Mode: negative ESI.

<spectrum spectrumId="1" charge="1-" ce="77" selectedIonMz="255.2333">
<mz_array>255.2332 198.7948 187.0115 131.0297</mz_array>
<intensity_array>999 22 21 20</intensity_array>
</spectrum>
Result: The ion is C16H31O2-. tR 7.0 min.

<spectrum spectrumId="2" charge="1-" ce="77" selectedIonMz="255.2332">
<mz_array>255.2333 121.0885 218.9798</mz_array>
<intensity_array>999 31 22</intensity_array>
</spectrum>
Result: The ion is C16H31O2-. This scan alone may not settle the call. tR 6.9 min.

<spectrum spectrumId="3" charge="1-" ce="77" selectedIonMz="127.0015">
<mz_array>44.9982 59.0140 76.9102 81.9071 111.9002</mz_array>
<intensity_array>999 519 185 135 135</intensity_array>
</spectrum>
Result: Likely salt cluster ion: C3H4O4Na-. tR 7.0 min.

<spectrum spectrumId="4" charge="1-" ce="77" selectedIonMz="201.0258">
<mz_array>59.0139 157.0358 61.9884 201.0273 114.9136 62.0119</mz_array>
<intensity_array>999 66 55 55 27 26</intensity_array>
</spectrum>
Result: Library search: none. Formula candidates: C5H13O4S2- 0.15. tR 7.0 min.

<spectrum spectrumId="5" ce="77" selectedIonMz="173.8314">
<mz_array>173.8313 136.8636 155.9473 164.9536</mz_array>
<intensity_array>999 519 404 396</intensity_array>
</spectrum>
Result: Likely inorganic or metal-containing ion. This scan alone may not settle the call. tR 7.0 min.

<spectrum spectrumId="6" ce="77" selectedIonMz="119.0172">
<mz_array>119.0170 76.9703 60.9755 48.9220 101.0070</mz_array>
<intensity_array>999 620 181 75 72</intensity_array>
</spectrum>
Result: Tentative composition C4H7O2S-. Class: Sulfonyls. tR 7.0 min.
Annotated peaks: 60.9755 CHOS-; 76.9703 CHO2S-; 101.0070 C4H5OS-; 119.0170 C4H7O2S- (precursor)

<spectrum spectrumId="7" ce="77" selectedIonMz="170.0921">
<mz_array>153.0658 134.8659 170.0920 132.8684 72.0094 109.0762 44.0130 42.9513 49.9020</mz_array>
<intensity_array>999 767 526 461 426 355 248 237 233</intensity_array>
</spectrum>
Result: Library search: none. Formula: undetermined. Mass differences fit NH3 to 153.0658. tR 7.0 min.

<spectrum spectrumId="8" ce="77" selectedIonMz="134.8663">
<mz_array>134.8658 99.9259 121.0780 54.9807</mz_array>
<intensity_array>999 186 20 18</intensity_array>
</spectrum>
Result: Likely inorganic or metal-containing ion. This scan alone may not settle the call. The spectrum may be mixed. tR 7.0 min.

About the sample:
Source: Escherichia coli
MS platform: Thermo Orbitrap Exploris 240
Time: 2 h
Strain: clinical isolate
Dose: 4x MIC
Material: bacterial cell pellet
Study: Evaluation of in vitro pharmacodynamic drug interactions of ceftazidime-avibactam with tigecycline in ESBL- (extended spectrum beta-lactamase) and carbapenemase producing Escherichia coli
